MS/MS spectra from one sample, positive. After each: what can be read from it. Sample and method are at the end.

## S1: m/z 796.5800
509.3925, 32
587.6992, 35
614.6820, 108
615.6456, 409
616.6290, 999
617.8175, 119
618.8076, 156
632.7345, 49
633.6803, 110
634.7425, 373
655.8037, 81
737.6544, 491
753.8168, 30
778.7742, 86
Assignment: Ion formula probably C45H83NO8P+. A better scan would help confirm this. Some main peaks are unassigned, so the spectrum may be mixed. Eluted at 3530 s.

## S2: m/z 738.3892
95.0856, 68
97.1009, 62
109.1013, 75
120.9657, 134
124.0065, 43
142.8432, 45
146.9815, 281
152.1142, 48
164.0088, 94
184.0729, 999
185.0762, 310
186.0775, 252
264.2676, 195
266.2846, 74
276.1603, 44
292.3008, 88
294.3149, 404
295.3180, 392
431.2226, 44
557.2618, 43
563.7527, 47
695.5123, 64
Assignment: By mass alone: 109.1013 C8H13+, 97.1009 C7H13+, 95.0856 C7H11+. Eluted at 3530 s.

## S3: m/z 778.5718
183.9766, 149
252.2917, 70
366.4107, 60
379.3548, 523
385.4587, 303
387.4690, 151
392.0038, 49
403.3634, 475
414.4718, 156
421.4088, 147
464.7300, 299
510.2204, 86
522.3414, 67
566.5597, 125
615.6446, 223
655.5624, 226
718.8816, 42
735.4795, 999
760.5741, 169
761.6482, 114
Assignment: Ion formula probably C45H81NO7P+. Eluted at 3535 s.

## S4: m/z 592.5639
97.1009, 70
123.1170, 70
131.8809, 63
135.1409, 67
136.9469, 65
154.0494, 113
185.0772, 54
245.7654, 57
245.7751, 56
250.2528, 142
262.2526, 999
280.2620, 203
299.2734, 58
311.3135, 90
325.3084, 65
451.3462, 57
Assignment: A weak lead: Cer 38:2;O2, C38H73NO3, [M+H]+. Eluted at 3540 s.
Annotated peaks: 325.3084: C21H41O2+ | 299.2734: C22H35+ | 280.2620: C18H34NO+ | 262.2526: C18H32N+ | 250.2528: C17H32N+ | 123.1170: C9H15+ | 97.1009: C7H13+

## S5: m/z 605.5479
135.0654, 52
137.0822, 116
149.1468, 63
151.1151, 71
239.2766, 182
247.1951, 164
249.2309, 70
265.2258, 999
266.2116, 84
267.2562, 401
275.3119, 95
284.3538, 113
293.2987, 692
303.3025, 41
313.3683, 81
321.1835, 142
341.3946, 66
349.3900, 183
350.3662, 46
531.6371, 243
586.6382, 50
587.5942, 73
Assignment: Ion formula probably C39H73O4+. Eluted at 3545 s.

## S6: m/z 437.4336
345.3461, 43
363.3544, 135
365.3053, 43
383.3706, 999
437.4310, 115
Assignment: Ion formula probably C29H57O2+. This ion alone may not settle the call. Some main peaks are unassigned, so the spectrum may be mixed. Eluted at 3550 s.

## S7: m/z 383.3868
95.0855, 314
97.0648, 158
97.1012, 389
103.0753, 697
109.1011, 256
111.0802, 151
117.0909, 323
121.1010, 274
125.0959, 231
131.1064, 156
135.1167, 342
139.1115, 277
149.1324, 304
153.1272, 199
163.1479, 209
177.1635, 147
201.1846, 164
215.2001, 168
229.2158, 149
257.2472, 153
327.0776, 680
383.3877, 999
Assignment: Ion C25H51O2+, likely [M+H]+ of C25H50O2; structure open. Eluted at 3550 s.
Annotated peaks: 383.3877: C25H51O2+ precursor | 257.2472: C16H33O2+ | 229.2158: C14H29O2+ | 215.2001: C13H27O2+ | 201.1846: C12H25O2+ | 177.1635: C13H21+ | 163.1479: C12H19+ | 153.1272: C10H17O+ | 149.1324: C11H17+ | 139.1115: C9H15O+ | 135.1167: C10H15+ | 131.1064: C7H15O2+ | 125.0959: C8H13O+ | 121.1010: C9H13+ | 117.0909: C6H13O2+ | 111.0802: C7H11O+ | 109.1011: C8H13+ | 103.0753: C5H11O2+ | 97.1012: C7H13+ | 97.0648: C6H9O+ | 95.0855: C7H11+
Possible structures for C25H50O2 [M+H]+ (probability): 0.38 Methyl tetracosanoate, CCCCCCCCCCCCCCCCCCCCCCCC(=O)OC | 0.62 other

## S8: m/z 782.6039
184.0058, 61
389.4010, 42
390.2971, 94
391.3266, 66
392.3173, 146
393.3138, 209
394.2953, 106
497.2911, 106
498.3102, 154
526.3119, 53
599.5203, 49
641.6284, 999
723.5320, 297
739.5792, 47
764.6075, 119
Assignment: Ion formula probably C45H85NO7P+. A better scan would help confirm this. Eluted at 3551 s.

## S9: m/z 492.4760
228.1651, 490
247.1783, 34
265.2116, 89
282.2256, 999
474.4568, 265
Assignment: Ion formula C32H62NO2+; adduct and structure open. A better scan would help confirm this. Some main peaks are unassigned, so the spectrum may be mixed. Eluted at 3554 s.

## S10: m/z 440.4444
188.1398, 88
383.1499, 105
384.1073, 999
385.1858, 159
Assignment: Ion formula probably C28H58NO2+. Some main peaks are unassigned, so the spectrum may be mixed. Eluted at 3559 s.

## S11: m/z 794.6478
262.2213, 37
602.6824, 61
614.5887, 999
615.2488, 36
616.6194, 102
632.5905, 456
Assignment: Ion C47H88NO8+, likely [M+H]+ of C47H87NO8; structure open. Eluted at 3561 s.
Annotated peaks: 632.5905: C45H76O+• | 614.5887: C41H76NO2+

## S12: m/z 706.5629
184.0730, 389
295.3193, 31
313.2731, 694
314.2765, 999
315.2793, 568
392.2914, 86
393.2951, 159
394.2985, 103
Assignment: Ion formula probably C39H79NO7P+. What was isolated is the M+2 isotope of that ion. Eluted at 3563 s.

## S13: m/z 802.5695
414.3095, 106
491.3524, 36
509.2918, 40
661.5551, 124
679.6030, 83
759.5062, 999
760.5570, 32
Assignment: Ion formula probably C45H82NNaO7P+. A better scan would help confirm this. Some main peaks are unassigned, so the spectrum may be mixed. Eluted at 3567 s.

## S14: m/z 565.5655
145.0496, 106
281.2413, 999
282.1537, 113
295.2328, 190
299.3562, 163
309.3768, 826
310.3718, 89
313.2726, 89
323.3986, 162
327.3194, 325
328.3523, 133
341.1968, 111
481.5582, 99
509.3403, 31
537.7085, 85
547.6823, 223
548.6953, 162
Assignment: Ion formula C36H73N2O2+; adduct and structure open. A better scan would help confirm this. Some main peaks are unassigned, so the spectrum may be mixed. Eluted at 3570 s.

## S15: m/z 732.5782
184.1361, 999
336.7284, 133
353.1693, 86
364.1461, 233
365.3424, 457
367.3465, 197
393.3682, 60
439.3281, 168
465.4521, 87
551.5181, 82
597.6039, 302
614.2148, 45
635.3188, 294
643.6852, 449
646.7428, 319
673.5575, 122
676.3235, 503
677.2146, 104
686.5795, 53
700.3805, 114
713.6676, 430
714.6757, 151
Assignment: Ion formula probably C41H81NO7P+. What was isolated is the M+2 isotope of that ion. Eluted at 3574 s.

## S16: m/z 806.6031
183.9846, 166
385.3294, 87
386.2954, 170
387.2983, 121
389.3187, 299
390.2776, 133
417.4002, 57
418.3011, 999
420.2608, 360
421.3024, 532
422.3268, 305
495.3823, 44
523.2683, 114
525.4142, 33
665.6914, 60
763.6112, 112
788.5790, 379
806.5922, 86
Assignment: A weak lead: PE 42:4, C47H86NO8P, [M+H-H2O]+. Eluted at 3575 s.
Annotated peaks: 422.3268: C25H44NO4+ | 385.3294: C23H45O4+

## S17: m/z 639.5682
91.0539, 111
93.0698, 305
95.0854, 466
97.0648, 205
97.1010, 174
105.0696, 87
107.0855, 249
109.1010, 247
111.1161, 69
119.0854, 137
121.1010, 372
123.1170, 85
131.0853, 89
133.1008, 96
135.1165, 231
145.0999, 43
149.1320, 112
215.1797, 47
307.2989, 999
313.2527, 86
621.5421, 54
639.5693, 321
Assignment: Ion formula probably C43H75O3+. Eluted at 3577 s.
Annotated peaks: 639.5693: C43H75O3+ precursor | 313.2527: C22H33O+ | 307.2989: C21H39O+ | 215.1797: C16H23+ | 149.1320: C11H17+ | 135.1165: C10H15+ | 133.1008: C10H13+ | 131.0853: C10H11+ | 123.1170: C9H15+ | 121.1010: C9H13+ | 119.0854: C9H11+ | 111.1161: C8H15+ | 109.1010: C8H13+ | 107.0855: C8H11+ | 105.0696: C8H9+ | 97.1010: C7H13+ | 97.0648: C6H9O+ | 95.0854: C7H11+ | 93.0698: C7H9+ | 91.0539: C7H7+

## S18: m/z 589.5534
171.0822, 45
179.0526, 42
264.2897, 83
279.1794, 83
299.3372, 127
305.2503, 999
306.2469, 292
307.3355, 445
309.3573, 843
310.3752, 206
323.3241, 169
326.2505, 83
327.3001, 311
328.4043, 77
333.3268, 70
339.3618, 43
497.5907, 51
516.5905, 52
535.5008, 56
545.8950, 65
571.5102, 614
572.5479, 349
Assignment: Ion formula C39H73O3+; adduct and structure open. A better scan would help confirm this. Eluted at 3581 s.

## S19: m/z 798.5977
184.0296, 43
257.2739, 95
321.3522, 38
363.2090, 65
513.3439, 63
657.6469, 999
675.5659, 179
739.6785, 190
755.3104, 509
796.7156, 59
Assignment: Ion formula C45H85NO8P+; adduct and structure open. A better scan would help confirm this. Eluted at 3584 s.

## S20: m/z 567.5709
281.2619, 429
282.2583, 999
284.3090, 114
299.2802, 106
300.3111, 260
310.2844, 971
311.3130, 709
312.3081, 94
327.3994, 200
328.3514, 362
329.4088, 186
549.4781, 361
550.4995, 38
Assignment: Ion formula probably C36H73N2O2+. What was isolated is the M+2 isotope of that ion. Eluted at 3592 s.

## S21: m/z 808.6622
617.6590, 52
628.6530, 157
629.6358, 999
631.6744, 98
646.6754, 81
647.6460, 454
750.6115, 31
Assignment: Ion formula C48H90NO8+; adduct and structure open. A better scan would help confirm this. Eluted at 3599 s.

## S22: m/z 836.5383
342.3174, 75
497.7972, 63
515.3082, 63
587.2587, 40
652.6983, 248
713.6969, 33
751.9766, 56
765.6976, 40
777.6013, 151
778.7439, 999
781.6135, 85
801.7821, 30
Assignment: Ion formula C46H79NO10P+; adduct and structure open. A better scan would help confirm this. Some main peaks are unassigned, so the spectrum may be mixed. Eluted at 3601 s.

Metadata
Sample origin: Mus musculus
Acquired on: LTQ Orbitrap Velos
Preparation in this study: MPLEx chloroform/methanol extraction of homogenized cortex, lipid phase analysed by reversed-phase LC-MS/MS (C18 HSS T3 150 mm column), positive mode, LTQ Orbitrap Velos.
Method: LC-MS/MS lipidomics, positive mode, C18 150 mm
Time: 1 days
Material: brain cortex
Treatment: mock (PBS)
Strain: C57BL/6J
Extract: MPLEx chloroform/methanol, lipid phase
Dataset: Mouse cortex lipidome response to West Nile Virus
Tags: omics, lipidomics, WNV
MassIVE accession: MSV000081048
